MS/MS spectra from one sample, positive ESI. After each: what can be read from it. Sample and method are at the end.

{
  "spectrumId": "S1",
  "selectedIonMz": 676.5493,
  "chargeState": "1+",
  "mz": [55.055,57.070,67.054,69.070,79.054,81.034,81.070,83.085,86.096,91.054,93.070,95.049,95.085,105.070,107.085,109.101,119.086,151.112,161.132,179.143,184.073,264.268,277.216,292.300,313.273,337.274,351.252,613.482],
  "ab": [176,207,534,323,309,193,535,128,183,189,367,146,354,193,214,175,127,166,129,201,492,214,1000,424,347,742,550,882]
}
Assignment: Tentative formulas, best first: C41H74NO6+, score 0.75. Assuming C41H74NO6+: assigned ions: 613.482 C39H65O5+, 351.252 C21H35O4+, 337.274 C21H37O3+, 313.273 C19H37O3+, 292.300 C20H38N+, 277.216 C18H29O2+, 264.268 C18H34N+, 179.143 C12H19O+, 161.132 C12H17+, 151.112 C10H15O+, 119.086 C9H11+, 109.101 C8H13+, 107.085 C8H11+, 105.070 C8H9+, 95.085 C7H11+, 95.049 C6H7O+, 93.070 C7H9+, 91.054 C7H7+, 83.085 C6H11+, 81.070 C6H9+, 81.034 C5H5O+, 79.054 C6H7+, 69.070 C5H9+, 67.054 C5H7+, 57.070 C4H9+, 55.055 C4H7+. Eluted at 225 s.

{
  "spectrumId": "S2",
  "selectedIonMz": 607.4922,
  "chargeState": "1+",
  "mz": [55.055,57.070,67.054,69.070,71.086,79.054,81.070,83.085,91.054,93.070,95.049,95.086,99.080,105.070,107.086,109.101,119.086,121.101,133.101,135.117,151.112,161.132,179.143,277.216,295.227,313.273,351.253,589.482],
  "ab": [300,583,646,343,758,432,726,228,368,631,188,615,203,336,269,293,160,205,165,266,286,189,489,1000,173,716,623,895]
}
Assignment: Tentative composition C37H67O6+. Eluted at 230 s.
Peak assignments: 589.482 C37H65O5+ (H2O lost); 351.253 C21H35O4+; 313.273 C19H37O3+; 295.227 C18H31O3+; 277.216 C18H29O2+; 179.143 C12H19O+; 161.132 C12H17+; 151.112 C10H15O+; 135.117 C10H15+; 133.101 C10H13+; 119.086 C9H11+; 109.101 C8H13+; 107.086 C8H11+; 105.070 C8H9+; 99.080 C6H11O+; 95.086 C7H11+; 95.049 C6H7O+; 93.070 C7H9+; 91.054 C7H7+; 83.085 C6H11+; 81.070 C6H9+; 79.054 C6H7+; 71.086 C5H11+; 69.070 C5H9+; 67.054 C5H7+; 57.070 C4H9+; 55.055 C4H7+

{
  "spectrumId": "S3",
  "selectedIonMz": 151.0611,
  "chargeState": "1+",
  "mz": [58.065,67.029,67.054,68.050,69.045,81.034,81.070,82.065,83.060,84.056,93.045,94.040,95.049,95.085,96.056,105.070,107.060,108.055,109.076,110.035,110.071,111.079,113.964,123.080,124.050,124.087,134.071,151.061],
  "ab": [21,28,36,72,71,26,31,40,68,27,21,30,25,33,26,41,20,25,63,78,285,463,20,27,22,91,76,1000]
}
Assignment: Tentative composition C6H7N4O+. Eluted at 231 s.

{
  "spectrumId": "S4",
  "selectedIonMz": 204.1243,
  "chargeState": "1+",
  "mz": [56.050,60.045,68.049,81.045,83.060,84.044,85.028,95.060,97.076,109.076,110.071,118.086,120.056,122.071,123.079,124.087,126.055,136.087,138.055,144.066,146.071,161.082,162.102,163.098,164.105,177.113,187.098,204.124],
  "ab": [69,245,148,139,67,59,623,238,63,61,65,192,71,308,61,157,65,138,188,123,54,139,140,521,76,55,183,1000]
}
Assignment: Tentative composition C10H14N5+. A better scan would help confirm this. Eluted at 237 s.
Peak assignments: 204.124 C10H14N5+ (precursor); 187.098 C10H11N4+ (NH3 lost); 164.105 C8H12N4+•; 163.098 C8H11N4+ (C2H3N lost); 162.102 C9H12N3+ (CH2N2 lost); 161.082 C8H9N4+ (C2H5N lost); 146.071 C8H8N3+ (C2H6N2 lost); 136.087 C7H10N3+ (C3H4N2 lost); 124.087 C6H10N3+ (C4H4N2 lost); 122.071 C6H8N3+ (C4H6N2 lost); 120.056 C6H6N3+ (C4H8N2 lost); 110.071 C5H8N3+ (C5H6N2 lost); 109.076 C6H9N2+ (C4H5N3 lost); 97.076 C5H9N2+; 95.060 C5H7N2+; 83.060 C4H7N2+; 81.045 C4H5N2+; 68.049 C4H6N+; 56.050 C3H6N+

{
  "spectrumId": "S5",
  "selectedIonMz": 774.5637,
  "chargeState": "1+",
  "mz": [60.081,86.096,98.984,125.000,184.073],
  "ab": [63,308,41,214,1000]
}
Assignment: C42H81NO9P+; most likely C42H80NO9P as [M+H]+. No structure assigned. Class: Glycerophospholipids. Eluted at 239 s.
Peak assignments: 184.073 C5H15NO4P+; 125.000 C2H6O4P+; 98.984 H4O4P+; 86.096 C5H12N+; 60.081 C3H10N+

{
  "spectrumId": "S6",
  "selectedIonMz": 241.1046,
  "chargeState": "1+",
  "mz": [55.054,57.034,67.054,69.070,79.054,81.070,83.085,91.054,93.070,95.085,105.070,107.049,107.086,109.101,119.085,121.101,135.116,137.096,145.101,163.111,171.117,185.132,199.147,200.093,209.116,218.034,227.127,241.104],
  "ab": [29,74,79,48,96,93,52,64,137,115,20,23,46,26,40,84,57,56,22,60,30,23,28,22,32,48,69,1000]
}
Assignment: By mass alone: 163.111 C11H15O+, 135.116 C10H15+, 109.101 C8H13+, 105.070 C8H9+, 95.085 C7H11+, 91.054 C7H7+, 83.085 C6H11+, 81.070 C6H9+, 79.054 C6H7+, 69.070 C5H9+, 67.054 C5H7+, 57.034 C3H5O+, 55.054 C4H7+. Tentative formulas, best first: C16H17S+, score 0.24. Eluted at 239 s.

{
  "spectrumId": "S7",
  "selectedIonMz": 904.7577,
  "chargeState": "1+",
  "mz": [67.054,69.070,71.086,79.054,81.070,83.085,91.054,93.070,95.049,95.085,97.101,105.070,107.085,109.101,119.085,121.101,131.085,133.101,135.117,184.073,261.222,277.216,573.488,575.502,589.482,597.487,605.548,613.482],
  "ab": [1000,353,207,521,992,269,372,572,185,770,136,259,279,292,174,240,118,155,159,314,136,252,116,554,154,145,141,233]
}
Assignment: By mass alone: 135.117 C10H15+, 133.101 C10H13+, 131.085 C10H11+, 119.085 C9H11+, 109.101 C8H13+, 107.085 C8H11+, 105.070 C8H9+, 97.101 C7H13+, 95.085 C7H11+, 95.049 C6H7O+, 93.070 C7H9+, 91.054 C7H7+, 83.085 C6H11+, 81.070 C6H9+, 79.054 C6H7+, 71.086 C5H11+, 69.070 C5H9+, 67.054 C5H7+. Eluted at 254 s.

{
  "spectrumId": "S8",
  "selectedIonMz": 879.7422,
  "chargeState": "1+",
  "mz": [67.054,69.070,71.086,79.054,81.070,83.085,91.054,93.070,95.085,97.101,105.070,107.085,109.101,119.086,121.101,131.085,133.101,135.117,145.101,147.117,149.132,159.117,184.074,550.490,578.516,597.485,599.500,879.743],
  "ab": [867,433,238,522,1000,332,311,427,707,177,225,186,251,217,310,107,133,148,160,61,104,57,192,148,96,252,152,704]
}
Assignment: C55H100NaO6+; most likely C55H100O6 as [M+Na]+. No structure assigned. Class: Glycerolipids. Eluted at 259 s.
Peak assignments: 879.743 C55H100NaO6+ (precursor); 599.500 C37H68NaO4+; 597.485 C37H66NaO4+; 184.074 C9H12O4+•; 159.117 C12H15+; 149.132 C11H17+; 147.117 C11H15+; 145.101 C11H13+; 135.117 C10H15+; 133.101 C10H13+; 131.085 C10H11+; 119.086 C9H11+; 109.101 C8H13+; 107.085 C8H11+; 105.070 C8H9+; 97.101 C7H13+; 95.085 C7H11+; 93.070 C7H9+; 91.054 C7H7+; 83.085 C6H11+; 81.070 C6H9+; 79.054 C6H7+; 71.086 C5H11+; 69.070 C5H9+; 67.054 C5H7+

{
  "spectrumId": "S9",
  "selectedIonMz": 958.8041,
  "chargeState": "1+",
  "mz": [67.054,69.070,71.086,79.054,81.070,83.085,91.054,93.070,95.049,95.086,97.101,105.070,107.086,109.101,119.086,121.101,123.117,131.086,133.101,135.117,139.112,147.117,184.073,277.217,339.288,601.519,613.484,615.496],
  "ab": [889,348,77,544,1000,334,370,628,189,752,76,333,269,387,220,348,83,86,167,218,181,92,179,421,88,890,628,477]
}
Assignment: By mass alone: 147.117 C11H15+, 139.112 C9H15O+, 135.117 C10H15+, 133.101 C10H13+, 131.086 C10H11+, 123.117 C9H15+, 119.086 C9H11+, 109.101 C8H13+, 107.086 C8H11+, 105.070 C8H9+, 97.101 C7H13+, 95.086 C7H11+, 95.049 C6H7O+, 93.070 C7H9+, 91.054 C7H7+, 83.085 C6H11+, 81.070 C6H9+, 79.054 C6H7+, 71.086 C5H11+, 69.070 C5H9+, 67.054 C5H7+. Eluted at 259 s.

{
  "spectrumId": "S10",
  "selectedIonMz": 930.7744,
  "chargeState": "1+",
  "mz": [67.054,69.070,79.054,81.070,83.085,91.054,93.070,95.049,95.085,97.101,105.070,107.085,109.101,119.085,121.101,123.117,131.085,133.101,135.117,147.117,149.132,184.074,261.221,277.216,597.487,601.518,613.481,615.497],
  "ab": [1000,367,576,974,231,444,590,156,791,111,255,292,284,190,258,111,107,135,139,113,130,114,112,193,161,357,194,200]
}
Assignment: C57H104NO8+; most likely C57H100O8 as [M+NH4]+. No structure assigned. Eluted at 261 s.
Peak assignments: 615.497 C39H67O5+; 613.481 C39H65O5+; 601.518 C39H69O4+; 597.487 C39H65O4+; 277.216 C18H29O2+; 261.221 C18H29O+; 184.074 C9H12O4+•; 149.132 C11H17+; 147.117 C11H15+; 135.117 C10H15+; 133.101 C10H13+; 131.085 C10H11+; 123.117 C9H15+; 119.085 C9H11+; 109.101 C8H13+; 107.085 C8H11+; 105.070 C8H9+; 97.101 C7H13+; 95.085 C7H11+; 95.049 C6H7O+; 93.070 C7H9+; 91.054 C7H7+; 83.085 C6H11+; 81.070 C6H9+; 79.054 C6H7+; 69.070 C5H9+; 67.054 C5H7+

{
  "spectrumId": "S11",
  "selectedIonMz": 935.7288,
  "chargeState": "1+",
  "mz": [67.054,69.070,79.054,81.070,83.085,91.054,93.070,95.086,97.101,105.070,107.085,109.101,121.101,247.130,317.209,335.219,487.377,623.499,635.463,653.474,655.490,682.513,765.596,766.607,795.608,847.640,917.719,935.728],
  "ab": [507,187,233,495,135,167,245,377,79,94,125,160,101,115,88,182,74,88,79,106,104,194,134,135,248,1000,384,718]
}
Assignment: Tentative composition C57H100NaO8+. Eluted at 265 s.
Peak assignments: 935.728 C57H100NaO8+ (precursor); 917.719 C57H98NaO7+ (H2O lost); 847.640 C52H88NaO7+ (C5H12O lost); 795.608 C48H84NaO7+; 766.607 C47H83NaO6+•; 682.513 C41H71NaO6+•; 655.490 C39H68NaO6+; 653.474 C39H66NaO6+; 635.463 C39H64NaO5+; 623.499 C39H68NaO4+; 335.219 C18H32NaO4+; 317.209 C18H30NaO3+; 247.130 C13H20NaO3+; 109.101 C8H13+; 107.085 C8H11+; 105.070 C8H9+; 97.101 C7H13+; 95.086 C7H11+; 93.070 C7H9+; 91.054 C7H7+; 83.085 C6H11+; 81.070 C6H9+; 79.054 C6H7+; 69.070 C5H9+; 67.054 C5H7+

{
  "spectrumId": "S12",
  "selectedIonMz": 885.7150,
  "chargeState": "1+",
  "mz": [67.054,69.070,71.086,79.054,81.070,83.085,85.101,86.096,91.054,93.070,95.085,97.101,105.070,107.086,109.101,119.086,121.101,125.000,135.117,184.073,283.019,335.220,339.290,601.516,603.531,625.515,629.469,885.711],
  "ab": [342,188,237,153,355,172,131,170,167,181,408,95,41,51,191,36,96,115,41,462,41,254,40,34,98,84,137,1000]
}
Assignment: By mass alone: 135.117 C10H15+, 109.101 C8H13+, 107.086 C8H11+, 105.070 C8H9+, 97.101 C7H13+, 95.085 C7H11+, 93.070 C7H9+, 91.054 C7H7+, 86.096 C5H12N+, 85.101 C6H13+, 83.085 C6H11+, 81.070 C6H9+, 79.054 C6H7+, 71.086 C5H11+, 69.070 C5H9+, 67.054 C5H7+. Eluted at 269 s.

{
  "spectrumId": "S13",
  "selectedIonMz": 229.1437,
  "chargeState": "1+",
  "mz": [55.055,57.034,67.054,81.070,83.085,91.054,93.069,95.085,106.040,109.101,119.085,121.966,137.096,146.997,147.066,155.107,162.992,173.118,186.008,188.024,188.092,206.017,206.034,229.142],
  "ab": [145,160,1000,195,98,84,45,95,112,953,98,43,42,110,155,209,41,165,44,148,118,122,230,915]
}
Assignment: By mass alone: 155.107 C9H15O2+, 147.066 C7H7N4+, 109.101 C8H13+, 106.040 C5H4N3+, 95.085 C7H11+, 83.085 C6H11+, 81.070 C6H9+, 67.054 C5H7+, 57.034 C3H5O+, 55.055 C4H7+. Tentative formulas, best first: C12H21O4+, score 0.47. Eluted at 271 s.

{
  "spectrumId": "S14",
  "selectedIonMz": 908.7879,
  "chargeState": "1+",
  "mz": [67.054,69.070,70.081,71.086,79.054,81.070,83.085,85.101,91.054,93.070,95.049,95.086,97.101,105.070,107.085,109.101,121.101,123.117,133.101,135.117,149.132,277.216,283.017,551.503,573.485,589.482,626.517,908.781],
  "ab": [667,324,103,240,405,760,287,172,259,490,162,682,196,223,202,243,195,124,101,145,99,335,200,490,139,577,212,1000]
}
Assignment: By mass alone: 149.132 C11H17+, 135.117 C10H15+, 133.101 C10H13+, 123.117 C9H15+, 109.101 C8H13+, 107.085 C8H11+, 105.070 C8H9+, 97.101 C7H13+, 95.086 C7H11+, 95.049 C6H7O+, 93.070 C7H9+, 91.054 C7H7+, 85.101 C6H13+, 83.085 C6H11+, 81.070 C6H9+, 79.054 C6H7+, 71.086 C5H11+, 69.070 C5H9+, 67.054 C5H7+. Eluted at 291 s.

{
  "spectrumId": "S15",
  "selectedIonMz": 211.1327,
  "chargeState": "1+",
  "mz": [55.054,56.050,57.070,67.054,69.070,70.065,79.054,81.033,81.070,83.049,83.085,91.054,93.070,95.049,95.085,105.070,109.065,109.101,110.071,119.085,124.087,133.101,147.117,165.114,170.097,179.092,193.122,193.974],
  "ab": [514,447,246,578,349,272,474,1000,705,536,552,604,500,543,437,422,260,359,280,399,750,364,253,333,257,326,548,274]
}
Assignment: Neutral losses: H2O to 193.122, CH2O2 + H2O to 147.117. By mass alone: 147.117 C11H15+, 133.101 C10H13+, 119.085 C9H11+, 109.101 C8H13+, 109.065 C7H9O+, 105.070 C8H9+, 95.085 C7H11+, 95.049 C6H7O+, 93.070 C7H9+, 91.054 C7H7+, 83.085 C6H11+, 83.049 C5H7O+, 81.070 C6H9+, 81.033 C5H5O+, 79.054 C6H7+, 69.070 C5H9+, 67.054 C5H7+, 57.070 C4H9+, 55.054 C4H7+. Eluted at 303 s.

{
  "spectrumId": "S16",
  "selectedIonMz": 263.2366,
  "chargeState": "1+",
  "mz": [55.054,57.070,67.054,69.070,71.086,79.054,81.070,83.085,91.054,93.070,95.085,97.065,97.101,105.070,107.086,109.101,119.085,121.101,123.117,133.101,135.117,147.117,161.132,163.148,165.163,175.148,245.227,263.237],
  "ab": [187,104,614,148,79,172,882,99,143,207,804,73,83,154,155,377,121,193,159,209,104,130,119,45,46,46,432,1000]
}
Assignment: Composition C18H31O+; not identified further. Class: Fatty Acyls. Eluted at 311 s.
Peak assignments: 263.237 C18H31O+ (precursor); 245.227 C18H29+ (H2O lost); 175.148 C13H19+ (C5H12O lost); 163.148 C12H19+; 161.132 C12H17+; 147.117 C11H15+; 135.117 C10H15+; 133.101 C10H13+; 123.117 C9H15+; 119.085 C9H11+; 109.101 C8H13+; 107.086 C8H11+; 105.070 C8H9+; 97.101 C7H13+; 97.065 C6H9O+; 95.085 C7H11+; 93.070 C7H9+; 91.054 C7H7+; 83.085 C6H11+; 81.070 C6H9+; 79.054 C6H7+; 71.086 C5H11+; 69.070 C5H9+; 67.054 C5H7+; 57.070 C4H9+; 55.054 C4H7+

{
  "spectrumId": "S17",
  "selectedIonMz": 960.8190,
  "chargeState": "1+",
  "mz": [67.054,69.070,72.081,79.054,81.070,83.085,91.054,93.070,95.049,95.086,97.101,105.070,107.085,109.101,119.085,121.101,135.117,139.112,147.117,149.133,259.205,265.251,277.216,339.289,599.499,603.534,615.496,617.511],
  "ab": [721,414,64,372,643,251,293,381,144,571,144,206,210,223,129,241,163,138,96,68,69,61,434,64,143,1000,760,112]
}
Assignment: By mass alone: 149.133 C11H17+, 147.117 C11H15+, 139.112 C9H15O+, 135.117 C10H15+, 119.085 C9H11+, 109.101 C8H13+, 107.085 C8H11+, 105.070 C8H9+, 97.101 C7H13+, 95.086 C7H11+, 95.049 C6H7O+, 93.070 C7H9+, 91.054 C7H7+, 83.085 C6H11+, 81.070 C6H9+, 79.054 C6H7+, 72.081 C4H10N+, 69.070 C5H9+, 67.054 C5H7+. Eluted at 312 s.

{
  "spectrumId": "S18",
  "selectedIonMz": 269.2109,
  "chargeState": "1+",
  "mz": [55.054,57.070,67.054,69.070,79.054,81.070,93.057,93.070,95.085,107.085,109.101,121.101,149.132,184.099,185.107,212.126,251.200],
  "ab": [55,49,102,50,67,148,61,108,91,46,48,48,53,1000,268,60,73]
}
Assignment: By mass alone: 149.132 C11H17+, 95.085 C7H11+, 93.070 C7H9+, 81.070 C6H9+, 79.054 C6H7+, 69.070 C5H9+, 67.054 C5H7+, 55.054 C4H7+. Eluted at 315 s.

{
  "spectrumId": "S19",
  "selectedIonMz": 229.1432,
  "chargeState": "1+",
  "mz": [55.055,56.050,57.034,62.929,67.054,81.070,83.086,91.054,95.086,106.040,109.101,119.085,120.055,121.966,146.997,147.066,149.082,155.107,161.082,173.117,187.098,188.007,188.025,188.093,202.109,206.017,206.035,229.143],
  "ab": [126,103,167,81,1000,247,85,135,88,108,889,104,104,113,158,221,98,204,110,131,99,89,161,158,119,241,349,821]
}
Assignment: Tentative composition C12H21O4+. Eluted at 315 s.
Peak assignments: 229.143 C12H21O4+ (precursor); 173.117 C9H17O3+ (C3H4O lost); 155.107 C9H15O2+ (C3H6O2 lost); 119.085 C9H11+; 109.101 C8H13+; 95.086 C7H11+; 91.054 C7H7+; 83.086 C6H11+; 81.070 C6H9+; 67.054 C5H7+; 57.034 C3H5O+; 55.055 C4H7+
Candidates for C12H20O4 [M+H]+, with the chance of each: [(E)-6-acetyloxy-2,5-dimethylhex-4-enyl] acetate, CC(=O)OCC(C)=CCC(C)COC(C)=O, p=0.15; 1,10-dimethyl ester-2-decenedioic acid, COC(=O)C=CCCCCCCC(=O)OC, p=0.05; none of these, p=0.80

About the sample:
Species: Mus musculus
Instrument: Q Exactive
Preparation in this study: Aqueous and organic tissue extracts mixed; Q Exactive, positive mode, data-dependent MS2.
Material: oesophagus tissue
Extract: aqueous and organic extracts mixed
Method: Q Exactive, positive mode, ddMS2
Data set: Mice GIMap Oesophagus Positive
Accession: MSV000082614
